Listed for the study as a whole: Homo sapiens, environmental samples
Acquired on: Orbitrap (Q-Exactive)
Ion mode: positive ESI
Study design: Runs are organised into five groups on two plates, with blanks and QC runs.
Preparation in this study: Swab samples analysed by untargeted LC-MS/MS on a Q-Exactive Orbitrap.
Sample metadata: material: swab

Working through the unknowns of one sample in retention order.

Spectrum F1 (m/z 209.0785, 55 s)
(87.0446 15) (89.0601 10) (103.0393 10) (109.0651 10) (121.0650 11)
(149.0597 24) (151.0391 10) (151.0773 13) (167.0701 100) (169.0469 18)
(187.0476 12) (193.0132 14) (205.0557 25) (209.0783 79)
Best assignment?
Low-mass fragments fit 109.0651 C7H9O+, 103.0393 C4H7O3+, 89.0601 C4H9O2+, 87.0446 C4H7O2+. Formula: undetermined. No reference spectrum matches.

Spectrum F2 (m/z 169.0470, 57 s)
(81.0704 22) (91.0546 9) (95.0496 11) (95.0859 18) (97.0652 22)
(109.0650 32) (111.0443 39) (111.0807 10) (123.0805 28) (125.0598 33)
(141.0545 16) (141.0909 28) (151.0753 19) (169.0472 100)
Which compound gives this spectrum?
Tentative composition C6H10NaO4+. A better scan would help confirm this.

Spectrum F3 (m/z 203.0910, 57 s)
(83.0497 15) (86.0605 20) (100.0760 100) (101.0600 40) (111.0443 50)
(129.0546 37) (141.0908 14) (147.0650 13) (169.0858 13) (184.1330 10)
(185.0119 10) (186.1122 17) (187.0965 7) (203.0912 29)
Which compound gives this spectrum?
The ion is C9H15O5+. A better scan would help confirm this. Estimated probability 0.96.

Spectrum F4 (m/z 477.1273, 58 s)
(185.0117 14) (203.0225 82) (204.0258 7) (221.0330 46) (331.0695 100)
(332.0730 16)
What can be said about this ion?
Likely metal adduct ion. Estimated probability 0.73.

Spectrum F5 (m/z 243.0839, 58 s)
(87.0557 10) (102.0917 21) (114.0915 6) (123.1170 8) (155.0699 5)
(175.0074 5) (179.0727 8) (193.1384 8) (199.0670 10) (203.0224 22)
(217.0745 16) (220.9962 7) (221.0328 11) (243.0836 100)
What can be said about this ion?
The ion is C9H16NaO6+. Another ion of the same compound would help confirm this.

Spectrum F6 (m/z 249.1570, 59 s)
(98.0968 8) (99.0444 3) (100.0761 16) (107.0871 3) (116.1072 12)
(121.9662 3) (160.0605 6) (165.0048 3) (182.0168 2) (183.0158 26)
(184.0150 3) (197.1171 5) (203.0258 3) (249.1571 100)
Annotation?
The ion is C12H22N2NaO2+. A better scan would help confirm this. Estimated probability 0.97.
Ranked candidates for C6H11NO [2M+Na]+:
0.09 N-Formylpiperidine, O=CN1CCCCC1
0.03 3-(2-methylpropyl)aziridin-2-one, CC(C)CC1NC1=O
0.88 other

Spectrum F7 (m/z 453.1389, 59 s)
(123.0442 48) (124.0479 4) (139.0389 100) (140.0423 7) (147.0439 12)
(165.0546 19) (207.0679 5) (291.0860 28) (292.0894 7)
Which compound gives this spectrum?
Losses from the precursor: C6H10O5 to 291.0860. Tentatively Catechin 7-O-glucopyranoside, OCC1OC(Oc2cc(O)c3c(c2)OC(c2ccc(O)c(O)c2)C(O)C3)C(O)C(O)C1O or a related isomer (C21H24O11, [M+H]+). Estimated probability 0.50.
Ranked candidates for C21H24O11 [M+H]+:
0.50 Catechin 7-O-glucopyranoside, OCC1OC(Oc2cc(O)c3c(c2)OC(c2ccc(O)c(O)c2)C(O)C3)C(O)C(O)C1O
0.17 Catechin-5-O-glucoside, OCC1OC(Oc2cc(O)cc3c2CC(O)C(c2ccc(O)c(O)c2)O3)C(O)C(O)C1O
0.07 Catechin 4'-O-glucopyranoside, OCC1OC(Oc2ccc(C3Oc4cc(O)cc(O)c4CC3O)cc2O)C(O)C(O)C1O
0.05 Catechin 3'-glucoside, OCC1OC(Oc2cc(C3Oc4cc(O)cc(O)c4CC3O)ccc2O)C(O)C(O)C1O
0.21 other

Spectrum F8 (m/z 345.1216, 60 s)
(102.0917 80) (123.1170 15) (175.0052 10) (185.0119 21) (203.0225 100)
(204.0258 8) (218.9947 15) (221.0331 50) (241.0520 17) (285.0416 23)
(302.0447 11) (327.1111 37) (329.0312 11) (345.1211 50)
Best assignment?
Losses from the precursor: H2O to 327.1111. Low-mass fragments fit 123.1170 C9H15+, 102.0917 C5H12NO+. Formula: undetermined. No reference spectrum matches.

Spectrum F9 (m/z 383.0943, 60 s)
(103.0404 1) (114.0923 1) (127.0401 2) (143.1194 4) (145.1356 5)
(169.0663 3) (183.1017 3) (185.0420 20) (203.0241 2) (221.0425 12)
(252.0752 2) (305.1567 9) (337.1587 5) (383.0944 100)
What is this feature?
Losses from the precursor: C6H10O5 to 221.0425. Ion C15H20NaO10+, likely [M+Na]+ of C15H20O10; structure open. Estimated probability 0.84.

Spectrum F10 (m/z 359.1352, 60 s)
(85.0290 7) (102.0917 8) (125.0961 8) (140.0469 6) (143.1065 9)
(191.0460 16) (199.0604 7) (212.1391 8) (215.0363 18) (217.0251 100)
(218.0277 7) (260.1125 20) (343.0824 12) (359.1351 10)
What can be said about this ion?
Low-mass fragments fit 143.1065 C8H15O2+, 125.0961 C8H13O+, 102.0917 C5H12NO+, 85.0290 C4H5O2+. Candidate ion formulas, none certain: C17H19N4O5+ (score 0.14, explains 72%). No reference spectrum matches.

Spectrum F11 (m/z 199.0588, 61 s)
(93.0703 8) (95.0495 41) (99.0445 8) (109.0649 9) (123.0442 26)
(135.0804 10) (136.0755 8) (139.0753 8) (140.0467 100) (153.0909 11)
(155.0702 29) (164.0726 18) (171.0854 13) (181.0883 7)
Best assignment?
Losses from the precursor: CO2 to 155.0702. Low-mass fragments fit 155.0702 C8H11O3+, 136.0755 C8H10NO+, 123.0442 C7H7O2+, 109.0649 C7H9O+, 99.0445 C5H7O2+, 95.0495 C6H7O+, 93.0703 C7H9+. Formula: undetermined. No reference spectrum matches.

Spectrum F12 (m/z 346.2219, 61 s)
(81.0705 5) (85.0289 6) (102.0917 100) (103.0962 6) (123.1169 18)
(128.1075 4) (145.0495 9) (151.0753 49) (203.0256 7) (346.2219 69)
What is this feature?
Ion C17H32NO6+, likely [M+H]+ of C17H31NO6; structure open. A better scan would help confirm this. Estimated probability 0.91.
Ranked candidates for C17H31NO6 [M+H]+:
0.15 CC1(C)CC(O)CC(C)(C)N1CCOC(=O)CCC(=O)OCCO (in silico)
0.04 COC(=O)CC(OCCN1C(C)(C)CC(O)CC1(C)C)C(=O)OC
0.81 other

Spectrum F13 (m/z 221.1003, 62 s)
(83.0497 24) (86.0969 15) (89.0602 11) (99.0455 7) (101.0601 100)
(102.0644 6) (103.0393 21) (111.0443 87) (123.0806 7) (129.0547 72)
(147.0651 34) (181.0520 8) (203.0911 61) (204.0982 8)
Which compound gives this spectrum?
Losses from the precursor: H2O to 203.0911. Low-mass fragments fit 129.0547 C6H9O3+, 123.0806 C8H11O+, 103.0393 C4H7O3+, 86.0969 C5H12N+, 83.0497 C5H7O+. Commonly read as 86.0969 (leucine or isoleucine immonium), though other structures fit. Formula: undetermined. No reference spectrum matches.

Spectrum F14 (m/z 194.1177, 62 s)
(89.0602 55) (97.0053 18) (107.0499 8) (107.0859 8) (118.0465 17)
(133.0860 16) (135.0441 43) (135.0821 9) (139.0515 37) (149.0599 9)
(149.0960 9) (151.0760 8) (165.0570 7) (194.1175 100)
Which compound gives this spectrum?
Losses from the precursor: CH3NO to 149.0960, C2H7N to 149.0599, C3H9N to 135.0441. Tentative composition C11H16NO2+. Estimated probability 0.87.

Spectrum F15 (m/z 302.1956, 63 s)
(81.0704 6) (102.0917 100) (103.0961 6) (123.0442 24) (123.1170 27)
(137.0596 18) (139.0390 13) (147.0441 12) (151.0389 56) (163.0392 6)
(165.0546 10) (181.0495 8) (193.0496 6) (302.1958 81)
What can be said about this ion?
[M+H]+ of C15H27NO5, probably CC1(C)CC(OC(=O)CCC(=O)O)CC(C)(C)N1CCO. Estimated probability 0.70.
Ranked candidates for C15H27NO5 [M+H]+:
0.70 CC1(C)CC(OC(=O)CCC(=O)O)CC(C)(C)N1CCO
0.30 other
